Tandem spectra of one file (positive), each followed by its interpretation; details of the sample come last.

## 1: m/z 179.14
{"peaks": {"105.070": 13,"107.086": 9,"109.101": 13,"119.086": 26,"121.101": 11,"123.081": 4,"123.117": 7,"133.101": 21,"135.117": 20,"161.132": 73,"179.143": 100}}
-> Fragments with one fitting formula: 135.117 C10H15+, 133.101 C10H13+, 123.117 C9H15+, 119.086 C9H11+, 109.101 C8H13+, 105.070 C8H9+. Retention 5.2 min.

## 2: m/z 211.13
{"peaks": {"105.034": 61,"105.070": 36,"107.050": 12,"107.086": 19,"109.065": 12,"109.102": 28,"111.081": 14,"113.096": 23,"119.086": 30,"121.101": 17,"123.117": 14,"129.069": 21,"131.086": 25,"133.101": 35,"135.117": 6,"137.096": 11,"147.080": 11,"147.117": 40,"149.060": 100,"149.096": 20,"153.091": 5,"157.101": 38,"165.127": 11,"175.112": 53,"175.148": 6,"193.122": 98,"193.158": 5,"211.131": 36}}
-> Fragments with one fitting formula: 137.096 C9H13O+, 113.096 C7H13O+. Retention 5.1 min.

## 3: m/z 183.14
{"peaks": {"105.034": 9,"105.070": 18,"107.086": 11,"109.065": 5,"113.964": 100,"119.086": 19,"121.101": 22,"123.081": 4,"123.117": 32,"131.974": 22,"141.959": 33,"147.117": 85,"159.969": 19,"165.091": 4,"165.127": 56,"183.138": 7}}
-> Fragments with one fitting formula: 123.117 C9H15+, 109.065 C7H9O+, 107.086 C8H11+. Retention 5.3 min.

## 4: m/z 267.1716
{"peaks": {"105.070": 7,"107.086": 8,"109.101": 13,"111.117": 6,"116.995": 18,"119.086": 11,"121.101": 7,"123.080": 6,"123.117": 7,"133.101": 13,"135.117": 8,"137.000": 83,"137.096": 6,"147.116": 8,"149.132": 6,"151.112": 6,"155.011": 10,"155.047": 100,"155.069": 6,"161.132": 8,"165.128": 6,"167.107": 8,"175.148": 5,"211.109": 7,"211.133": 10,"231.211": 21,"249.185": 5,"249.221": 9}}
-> Fragments with one fitting formula: 167.107 C10H15O2+, 161.132 C12H17+, 147.116 C11H15+, 135.117 C10H15+, 133.101 C10H13+, 119.086 C9H11+, 109.101 C8H13+, 107.086 C8H11+. Retention 5.2 min.

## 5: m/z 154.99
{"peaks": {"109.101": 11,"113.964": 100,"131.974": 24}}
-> Reads as inorganic or metal-containing ion. Retention 5.2 min.

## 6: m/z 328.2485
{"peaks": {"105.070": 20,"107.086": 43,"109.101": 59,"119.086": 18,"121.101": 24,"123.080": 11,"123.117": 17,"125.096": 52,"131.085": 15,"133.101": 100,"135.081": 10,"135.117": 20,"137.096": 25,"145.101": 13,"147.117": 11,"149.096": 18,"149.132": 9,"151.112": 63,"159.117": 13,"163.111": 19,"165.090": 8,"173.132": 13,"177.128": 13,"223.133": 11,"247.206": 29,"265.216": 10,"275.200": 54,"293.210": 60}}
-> Fragments with one fitting formula: 151.112 C10H15O+, 137.096 C9H13O+, 135.117 C10H15+, 125.096 C8H13O+, 119.086 C9H11+, 109.101 C8H13+, 107.086 C8H11+, 105.070 C8H9+. Retention 5.2 min.

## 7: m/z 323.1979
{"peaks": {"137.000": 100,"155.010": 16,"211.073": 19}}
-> Unassigned. Retention 5.2 min.

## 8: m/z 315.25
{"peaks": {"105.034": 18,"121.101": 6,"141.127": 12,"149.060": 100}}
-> Not annotated. Retention 5.1 min.

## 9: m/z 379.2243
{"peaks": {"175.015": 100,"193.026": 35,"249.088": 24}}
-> No annotation. Retention 5.2 min.

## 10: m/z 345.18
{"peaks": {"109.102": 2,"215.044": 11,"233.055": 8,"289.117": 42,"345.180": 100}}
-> Unknown. Retention 5.3 min.

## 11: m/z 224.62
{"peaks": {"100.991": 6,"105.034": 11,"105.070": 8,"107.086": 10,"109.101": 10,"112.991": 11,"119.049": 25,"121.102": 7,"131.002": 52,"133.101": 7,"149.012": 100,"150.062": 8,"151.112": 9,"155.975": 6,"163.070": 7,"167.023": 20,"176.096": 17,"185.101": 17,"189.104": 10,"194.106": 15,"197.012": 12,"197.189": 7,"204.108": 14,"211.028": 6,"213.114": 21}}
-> No confident match or formula. Retention 5.2 min.

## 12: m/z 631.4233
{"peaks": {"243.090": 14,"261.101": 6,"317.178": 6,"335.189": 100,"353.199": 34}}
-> Unknown. Retention 5.2 min.

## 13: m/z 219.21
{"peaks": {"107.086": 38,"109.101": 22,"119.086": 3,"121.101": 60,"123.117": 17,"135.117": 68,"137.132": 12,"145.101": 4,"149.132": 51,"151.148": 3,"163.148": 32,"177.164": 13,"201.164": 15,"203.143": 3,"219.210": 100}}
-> Fragments with one fitting formula: 163.148 C12H19+, 149.132 C11H17+, 137.132 C10H17+, 135.117 C10H15+, 123.117 C9H15+, 109.101 C8H13+, 107.086 C8H11+. Retention 5.3 min.

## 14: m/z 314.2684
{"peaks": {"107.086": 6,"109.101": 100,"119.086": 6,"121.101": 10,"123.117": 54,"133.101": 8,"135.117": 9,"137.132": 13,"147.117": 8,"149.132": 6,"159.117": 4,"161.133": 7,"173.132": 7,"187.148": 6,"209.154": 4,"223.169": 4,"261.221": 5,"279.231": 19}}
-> Fragments with one fitting formula: 137.132 C10H17+, 123.117 C9H15+, 109.101 C8H13+, 107.086 C8H11+. Retention 5.2 min.

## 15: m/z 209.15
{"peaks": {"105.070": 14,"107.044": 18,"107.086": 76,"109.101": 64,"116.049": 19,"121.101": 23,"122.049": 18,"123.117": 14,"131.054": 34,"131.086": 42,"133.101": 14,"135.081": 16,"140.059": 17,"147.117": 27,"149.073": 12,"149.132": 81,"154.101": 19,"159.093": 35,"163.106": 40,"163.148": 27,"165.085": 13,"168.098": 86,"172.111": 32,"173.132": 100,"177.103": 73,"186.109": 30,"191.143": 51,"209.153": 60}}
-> Unknown. Retention 5.2 min.

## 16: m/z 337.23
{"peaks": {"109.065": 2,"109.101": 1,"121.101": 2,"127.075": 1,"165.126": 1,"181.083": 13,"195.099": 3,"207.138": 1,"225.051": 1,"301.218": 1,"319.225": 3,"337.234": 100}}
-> Fragments with one fitting formula: 127.075 C7H11O2+, 109.101 C8H13+, 109.065 C7H9O+. Retention 5.1 min.

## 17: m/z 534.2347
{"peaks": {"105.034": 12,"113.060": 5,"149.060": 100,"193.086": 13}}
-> No annotation. Retention 5.2 min.

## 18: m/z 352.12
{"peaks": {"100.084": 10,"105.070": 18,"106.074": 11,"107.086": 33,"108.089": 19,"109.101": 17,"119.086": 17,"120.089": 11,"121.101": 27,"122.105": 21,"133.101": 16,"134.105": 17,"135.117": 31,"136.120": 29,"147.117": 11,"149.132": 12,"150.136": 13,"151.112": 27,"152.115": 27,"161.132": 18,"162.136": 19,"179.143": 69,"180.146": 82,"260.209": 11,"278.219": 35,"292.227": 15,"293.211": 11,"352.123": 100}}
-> Fragments with one fitting formula: 161.132 C12H17+, 151.112 C10H15O+, 135.117 C10H15+, 133.101 C10H13+, 119.086 C9H11+, 109.101 C8H13+, 107.086 C8H11+, 105.070 C8H9+. Retention 5.1 min.

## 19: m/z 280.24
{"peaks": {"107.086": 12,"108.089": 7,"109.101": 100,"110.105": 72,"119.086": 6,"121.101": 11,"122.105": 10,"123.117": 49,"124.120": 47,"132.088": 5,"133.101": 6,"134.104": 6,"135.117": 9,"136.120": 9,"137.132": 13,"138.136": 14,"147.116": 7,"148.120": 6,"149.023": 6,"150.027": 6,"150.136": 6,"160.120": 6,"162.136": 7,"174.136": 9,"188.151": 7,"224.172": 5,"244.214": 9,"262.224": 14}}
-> Fragments with one fitting formula: 137.132 C10H17+, 135.117 C10H15+, 133.101 C10H13+, 123.117 C9H15+, 119.086 C9H11+, 109.101 C8H13+, 107.086 C8H11+. Retention 5.2 min.

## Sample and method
The study covers: Homo sapiens, Felis catus
Acquired on: qExactive
Preparation in this study: Swabs extracted 2 h in 70% methanol, dried, redissolved in methanol; Vanquish UHPLC C18 Kinetex column, water/acetonitrile with 0.1% formic acid gradient, QExactive positive mode data-dependent MS/MS.
Sample: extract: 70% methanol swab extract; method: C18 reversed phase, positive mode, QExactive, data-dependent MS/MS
Dataset: Fermentation Festival Samples GNPS
